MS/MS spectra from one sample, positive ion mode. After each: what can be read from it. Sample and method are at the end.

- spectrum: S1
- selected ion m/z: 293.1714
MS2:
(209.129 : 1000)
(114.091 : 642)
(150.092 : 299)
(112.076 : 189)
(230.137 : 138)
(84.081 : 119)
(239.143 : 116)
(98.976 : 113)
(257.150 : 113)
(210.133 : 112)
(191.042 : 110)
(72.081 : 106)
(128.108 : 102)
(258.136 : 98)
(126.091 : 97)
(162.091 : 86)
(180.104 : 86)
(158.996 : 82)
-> C12H25N2O6+; most likely C12H24N2O6 as [M+H]+. No structure assigned. A better scan would help confirm this. Retention 0.3 min.
Assigned peaks: 258.136: C12H20NO5+ (loss of H2O + NH3) | 257.150: C12H21N2O4+ (loss of 2 H2O) | 230.137: C11H20NO4+ (loss of CH5NO2) | 209.129: C11H17N2O2+ (loss of CH8O4) | 180.104: C10H14NO2+ | 162.091: C10H12NO+ | 150.092: C9H12NO+ | 128.108: C7H14NO+ | 126.091: C7H12NO+ | 114.091: C6H12NO+ | 112.076: C6H10NO+ | 84.081: C5H10N+ | 72.081: C4H10N+

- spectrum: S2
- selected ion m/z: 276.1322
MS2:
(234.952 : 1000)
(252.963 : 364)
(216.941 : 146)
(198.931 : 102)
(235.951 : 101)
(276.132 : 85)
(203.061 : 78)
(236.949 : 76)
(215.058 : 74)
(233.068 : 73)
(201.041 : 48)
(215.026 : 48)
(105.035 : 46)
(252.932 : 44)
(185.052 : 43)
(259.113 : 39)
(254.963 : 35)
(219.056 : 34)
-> The ion is C12H19N3NaO3+. This ion alone may not settle the call. Much of the strong signal is not assigned to this ion. Retention 0.6 min.

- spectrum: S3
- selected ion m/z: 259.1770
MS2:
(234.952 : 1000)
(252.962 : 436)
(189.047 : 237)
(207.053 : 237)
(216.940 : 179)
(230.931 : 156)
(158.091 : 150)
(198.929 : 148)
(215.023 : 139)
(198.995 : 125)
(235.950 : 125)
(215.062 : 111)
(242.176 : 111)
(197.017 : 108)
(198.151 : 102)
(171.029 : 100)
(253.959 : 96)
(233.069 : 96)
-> The ion is C11H23N4O3+. A better scan would help confirm this. Much of the strong signal is not assigned to this ion. Retention 0.8 min.

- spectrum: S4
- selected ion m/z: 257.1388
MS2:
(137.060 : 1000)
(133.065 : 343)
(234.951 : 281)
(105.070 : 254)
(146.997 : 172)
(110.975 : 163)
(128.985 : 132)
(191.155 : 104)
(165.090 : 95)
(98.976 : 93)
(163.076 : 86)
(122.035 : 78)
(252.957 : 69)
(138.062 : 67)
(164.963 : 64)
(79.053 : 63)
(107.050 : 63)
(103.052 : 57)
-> Best ion formula, uncertain: C13H21O5+. Retention 2.5 min.
Assigned peaks: 165.090: C10H13O2+ (loss of C3H8O3) | 163.076: C10H11O2+ (loss of C3H10O3) | 137.060: C8H9O2+ | 133.065: C9H9O+ | 107.050: C7H7O+ | 105.070: C8H9+ | 79.053: C6H7+

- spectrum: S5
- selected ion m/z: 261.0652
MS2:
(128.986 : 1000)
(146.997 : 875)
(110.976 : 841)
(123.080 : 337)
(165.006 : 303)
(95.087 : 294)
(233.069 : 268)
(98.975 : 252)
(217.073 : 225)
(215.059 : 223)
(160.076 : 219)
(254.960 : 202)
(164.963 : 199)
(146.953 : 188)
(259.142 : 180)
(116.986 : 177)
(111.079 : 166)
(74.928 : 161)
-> Mass differences fit CO to 233.069, CO2 to 217.073, CH2O2 to 215.059. Formula candidates: C7H19O6P2+ (66% of fragment height); C8H13N4O4S+ (80% of fragment height). Top candidate: [M+H]+ of C7H18O6P2. Assuming C7H19O6P2+: fragment formulas: 233.069 C6H19O5P2+, 217.073 C6H19O4P2+, 215.059 C6H17O4P2+, 165.006 CH11O5P2+, 146.997 CH9O4P2+, 128.986 CH7O3P2+, 116.986 H7O3P2+, 111.079 C7H11O+, 95.087 C7H11+. Retention 2.7 min.

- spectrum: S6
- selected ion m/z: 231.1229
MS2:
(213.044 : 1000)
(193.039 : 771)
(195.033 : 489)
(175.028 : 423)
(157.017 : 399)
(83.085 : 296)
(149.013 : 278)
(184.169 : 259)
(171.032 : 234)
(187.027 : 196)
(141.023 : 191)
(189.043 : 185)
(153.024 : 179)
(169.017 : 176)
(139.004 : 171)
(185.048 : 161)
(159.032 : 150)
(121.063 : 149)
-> Best ion formula, uncertain: C11H19O5+. A better scan would help confirm this. Much of the strong signal is not assigned to this ion. Retention 3.0 min.

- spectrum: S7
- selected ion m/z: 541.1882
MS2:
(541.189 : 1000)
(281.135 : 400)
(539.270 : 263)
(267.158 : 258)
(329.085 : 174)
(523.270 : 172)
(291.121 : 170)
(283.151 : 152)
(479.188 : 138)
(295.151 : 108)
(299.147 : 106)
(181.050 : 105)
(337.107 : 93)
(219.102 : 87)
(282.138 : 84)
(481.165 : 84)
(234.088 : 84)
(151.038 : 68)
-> Mass differences fit C2H4O2 to 481.165. Retention 3.1 min.

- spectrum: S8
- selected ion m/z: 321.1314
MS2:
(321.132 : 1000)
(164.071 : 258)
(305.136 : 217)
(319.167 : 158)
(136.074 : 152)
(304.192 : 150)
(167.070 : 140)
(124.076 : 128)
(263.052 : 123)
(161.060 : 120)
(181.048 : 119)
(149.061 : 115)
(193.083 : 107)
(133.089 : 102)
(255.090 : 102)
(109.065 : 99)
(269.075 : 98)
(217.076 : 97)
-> Not annotated. Retention 3.1 min.

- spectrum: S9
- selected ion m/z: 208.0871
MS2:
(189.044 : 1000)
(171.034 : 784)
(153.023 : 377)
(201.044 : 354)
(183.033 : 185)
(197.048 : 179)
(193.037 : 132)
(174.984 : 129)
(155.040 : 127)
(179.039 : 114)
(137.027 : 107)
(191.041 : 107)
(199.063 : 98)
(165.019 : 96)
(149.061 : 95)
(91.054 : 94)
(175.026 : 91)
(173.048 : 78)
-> No annotation. Retention 3.5 min.

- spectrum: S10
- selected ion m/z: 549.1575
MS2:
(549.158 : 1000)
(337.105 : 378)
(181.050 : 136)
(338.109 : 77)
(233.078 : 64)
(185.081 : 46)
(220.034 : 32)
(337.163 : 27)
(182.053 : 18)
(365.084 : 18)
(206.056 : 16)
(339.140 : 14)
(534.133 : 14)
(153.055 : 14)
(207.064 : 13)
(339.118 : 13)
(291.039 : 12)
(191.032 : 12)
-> Tentatively COc1cc(C(=O)OCC2OC(Oc3cc(OC)c(OC)c(OC)c3)C(O)C(O)C2O)cc(OC)c1O or a related isomer (C24H30O13, [M+Na]+). Likely class: Tannins. This ion alone may not settle the call. Retention 3.7 min.
Assigned peaks: 549.158: C24H30NaO13+ (precursor) | 337.105: C18H18NaO5+ | 233.078: C11H14NaO4+ | 185.081: C9H13O4+ | 181.050: C9H9O4+

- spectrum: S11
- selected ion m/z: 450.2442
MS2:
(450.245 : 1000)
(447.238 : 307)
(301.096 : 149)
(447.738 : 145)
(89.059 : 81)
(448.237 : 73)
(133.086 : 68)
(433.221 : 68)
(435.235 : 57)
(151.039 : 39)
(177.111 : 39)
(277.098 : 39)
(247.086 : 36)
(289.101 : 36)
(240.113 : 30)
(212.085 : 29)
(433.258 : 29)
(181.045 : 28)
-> Mass differences fit NH3 to 433.221. Low-mass fragments fit 89.059 C4H9O2+. Possible markers: 89.059 (polyethylene glycol unit). Retention 3.8 min.

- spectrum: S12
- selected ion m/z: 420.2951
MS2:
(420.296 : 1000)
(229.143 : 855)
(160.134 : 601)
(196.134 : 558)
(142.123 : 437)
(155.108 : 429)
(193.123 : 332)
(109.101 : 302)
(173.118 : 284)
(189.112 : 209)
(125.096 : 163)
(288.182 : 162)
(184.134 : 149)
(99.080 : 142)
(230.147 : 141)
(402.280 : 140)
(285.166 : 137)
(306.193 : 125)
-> Formula candidates: C21H42NO7+ (85% of fragment height). Retention 3.9 min.

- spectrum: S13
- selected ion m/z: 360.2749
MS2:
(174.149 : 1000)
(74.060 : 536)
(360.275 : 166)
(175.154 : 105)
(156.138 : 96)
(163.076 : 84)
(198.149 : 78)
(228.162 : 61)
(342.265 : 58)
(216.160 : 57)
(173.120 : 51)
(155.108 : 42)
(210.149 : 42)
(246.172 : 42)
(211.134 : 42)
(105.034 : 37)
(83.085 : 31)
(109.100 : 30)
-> Formula candidates: C19H38NO5+ (84% of fragment height). Top candidate: [M+H]+ of C19H37NO5. Assuming C19H38NO5+: assigned ions: 342.265 C19H36NO4+, 246.172 C12H24NO4+, 228.162 C12H22NO3+, 216.160 C11H22NO3+, 198.149 C11H20NO2+, 174.149 C9H20NO2+, 163.076 C10H11O2+, 156.138 C9H18NO+, 155.108 C9H15O2+, 74.060 C3H8NO+. Retention 4.1 min.

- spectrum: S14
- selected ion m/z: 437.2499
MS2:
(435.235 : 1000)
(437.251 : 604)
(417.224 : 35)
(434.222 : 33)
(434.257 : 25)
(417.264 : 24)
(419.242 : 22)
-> Best ion formula, uncertain: C22H38NaO7+. Retention 4.2 min.

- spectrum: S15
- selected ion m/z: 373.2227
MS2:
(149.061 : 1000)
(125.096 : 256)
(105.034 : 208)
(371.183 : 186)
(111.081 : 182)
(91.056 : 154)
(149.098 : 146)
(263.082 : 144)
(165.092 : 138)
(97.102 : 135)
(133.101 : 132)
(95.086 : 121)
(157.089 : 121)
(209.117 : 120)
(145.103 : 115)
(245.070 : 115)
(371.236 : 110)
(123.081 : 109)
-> Best ion formula, uncertain: C19H33O7+. This ion alone may not settle the call. Retention 4.4 min.
Assigned peaks: 209.117: C12H17O3+ | 165.092: C10H13O2+ | 149.098: C10H13O+ | 149.061: C9H9O2+ | 145.103: C11H13+ | 133.101: C10H13+ | 125.096: C8H13O+ | 123.081: C8H11O+ | 111.081: C7H11O+ | 105.034: C7H5O+ | 97.102: C7H13+ | 95.086: C7H11+ | 91.056: C7H7+

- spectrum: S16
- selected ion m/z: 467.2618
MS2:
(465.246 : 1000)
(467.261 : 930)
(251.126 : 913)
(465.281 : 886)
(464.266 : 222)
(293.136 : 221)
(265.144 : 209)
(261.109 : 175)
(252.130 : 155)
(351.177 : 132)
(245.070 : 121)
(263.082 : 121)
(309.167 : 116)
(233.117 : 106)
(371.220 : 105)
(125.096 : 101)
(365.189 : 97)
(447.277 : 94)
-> C23H40NaO8+; most likely C23H40O8 as [M+Na]+. No structure assigned. Retention 4.5 min.

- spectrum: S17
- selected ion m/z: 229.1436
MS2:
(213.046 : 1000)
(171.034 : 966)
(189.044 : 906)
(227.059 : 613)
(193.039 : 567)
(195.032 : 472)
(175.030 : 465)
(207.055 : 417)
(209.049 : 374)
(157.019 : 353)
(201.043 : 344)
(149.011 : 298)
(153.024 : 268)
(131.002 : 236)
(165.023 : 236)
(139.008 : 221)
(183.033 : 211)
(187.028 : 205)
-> Best ion formula, uncertain: C12H21O4+. This spectrum alone may not be enough to confirm it. Much of the strong signal is not assigned to this ion. Retention 4.5 min.

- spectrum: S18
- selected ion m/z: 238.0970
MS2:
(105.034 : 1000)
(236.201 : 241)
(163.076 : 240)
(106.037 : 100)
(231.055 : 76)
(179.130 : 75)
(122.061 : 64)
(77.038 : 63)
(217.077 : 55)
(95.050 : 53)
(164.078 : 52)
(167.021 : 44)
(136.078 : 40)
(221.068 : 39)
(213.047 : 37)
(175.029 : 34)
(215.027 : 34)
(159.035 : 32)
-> Best ion formula, uncertain: C14H12N3O+. A better scan would help confirm this. Retention 4.5 min.
Chance of each structure for C14H11N3O [M+H]+: (2-amino-3H-benzimidazol-5-yl)-phenylmethanone, Nc1nc2ccc(C(=O)c3ccccc3)cc2[nH]1 0.19 | other 0.81
Assigned peaks: 122.061: C7H8NO+ | 105.034: C7H5O+ | 95.050: C6H7O+ | 77.038: C6H5+

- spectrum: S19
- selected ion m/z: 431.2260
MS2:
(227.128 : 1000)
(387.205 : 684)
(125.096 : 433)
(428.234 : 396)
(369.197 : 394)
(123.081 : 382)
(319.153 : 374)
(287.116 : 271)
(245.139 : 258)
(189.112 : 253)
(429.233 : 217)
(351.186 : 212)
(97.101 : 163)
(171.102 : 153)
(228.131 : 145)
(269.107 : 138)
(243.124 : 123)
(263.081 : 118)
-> Best ion formula, uncertain: C21H35O9+. Retention 4.6 min.
Assigned peaks: 387.205: C19H31O8+ (loss of C2H4O) | 319.153: C18H23O5+ | 287.116: C13H19O7+ | 245.139: C12H21O5+ | 243.124: C12H19O5+ | 227.128: C12H19O4+ | 189.112: C9H17O4+ | 171.102: C9H15O3+ | 125.096: C8H13O+ | 123.081: C8H11O+ | 97.101: C7H13+

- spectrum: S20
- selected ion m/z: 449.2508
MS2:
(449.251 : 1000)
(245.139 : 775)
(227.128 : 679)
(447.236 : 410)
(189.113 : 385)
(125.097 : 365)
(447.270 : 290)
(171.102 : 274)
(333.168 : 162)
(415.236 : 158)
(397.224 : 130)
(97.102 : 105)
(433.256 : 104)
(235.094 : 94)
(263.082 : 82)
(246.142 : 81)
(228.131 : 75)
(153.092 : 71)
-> Low-mass fragments fit 97.102 C7H13+. Retention 4.7 min.

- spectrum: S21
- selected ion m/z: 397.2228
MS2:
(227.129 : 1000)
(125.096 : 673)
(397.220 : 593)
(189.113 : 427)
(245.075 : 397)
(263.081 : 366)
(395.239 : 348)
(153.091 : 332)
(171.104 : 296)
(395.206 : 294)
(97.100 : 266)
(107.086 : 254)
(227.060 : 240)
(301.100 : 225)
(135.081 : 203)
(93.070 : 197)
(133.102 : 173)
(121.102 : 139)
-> Best ion formula, uncertain: C21H33O7+. May be an in-source fragment. Retention 4.8 min.
Assigned peaks: 397.220: C21H33O7+ (precursor) | 227.129: C12H19O4+ | 189.113: C9H17O4+ | 171.104: C9H15O3+ | 153.091: C9H13O2+ | 135.081: C9H11O+ | 133.102: C10H13+ | 125.096: C8H13O+ | 121.102: C9H13+ | 107.086: C8H11+ | 97.100: C7H13+ | 93.070: C7H9+

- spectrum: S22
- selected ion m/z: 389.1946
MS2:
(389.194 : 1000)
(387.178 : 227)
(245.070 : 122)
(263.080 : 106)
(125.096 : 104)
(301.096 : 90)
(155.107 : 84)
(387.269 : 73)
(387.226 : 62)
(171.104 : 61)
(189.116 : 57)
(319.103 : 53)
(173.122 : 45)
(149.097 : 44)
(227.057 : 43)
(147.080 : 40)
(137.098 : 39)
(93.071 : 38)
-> Low-mass fragments fit 93.071 C7H9+. Retention 4.8 min.

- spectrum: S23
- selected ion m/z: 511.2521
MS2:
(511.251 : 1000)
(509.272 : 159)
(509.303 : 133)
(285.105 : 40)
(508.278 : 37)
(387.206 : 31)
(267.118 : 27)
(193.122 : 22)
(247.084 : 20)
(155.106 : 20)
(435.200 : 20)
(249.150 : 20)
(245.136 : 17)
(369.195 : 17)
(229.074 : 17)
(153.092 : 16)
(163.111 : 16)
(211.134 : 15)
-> Not annotated. Retention 5.0 min.

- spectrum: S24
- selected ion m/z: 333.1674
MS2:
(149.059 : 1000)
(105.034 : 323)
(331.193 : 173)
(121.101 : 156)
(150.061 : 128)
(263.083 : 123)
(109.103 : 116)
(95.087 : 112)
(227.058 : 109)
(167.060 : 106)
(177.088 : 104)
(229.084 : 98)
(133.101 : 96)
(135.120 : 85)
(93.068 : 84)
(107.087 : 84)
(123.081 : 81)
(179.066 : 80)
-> Low-mass fragments fit 109.103 C8H13+, 107.087 C8H11+, 95.087 C7H11+. Retention 5.3 min.

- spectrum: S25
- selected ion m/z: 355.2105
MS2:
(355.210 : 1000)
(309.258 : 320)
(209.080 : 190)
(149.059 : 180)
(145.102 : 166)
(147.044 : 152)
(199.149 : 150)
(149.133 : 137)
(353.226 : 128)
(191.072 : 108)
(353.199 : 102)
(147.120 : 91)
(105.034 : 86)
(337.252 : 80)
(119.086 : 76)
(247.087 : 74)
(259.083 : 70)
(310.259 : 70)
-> Not annotated. Retention 5.6 min.

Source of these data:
Species: Homo sapiens
MS platform: impact
Preparation in this study: C18 reversed-phase UHPLC on a Bruker Maxis Impact, positive polarity LC-MS/MS. Solvent blanks, standard mixes and swab blanks run alongside samples.
Method: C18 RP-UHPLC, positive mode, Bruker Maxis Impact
Material: Urine
Dataset: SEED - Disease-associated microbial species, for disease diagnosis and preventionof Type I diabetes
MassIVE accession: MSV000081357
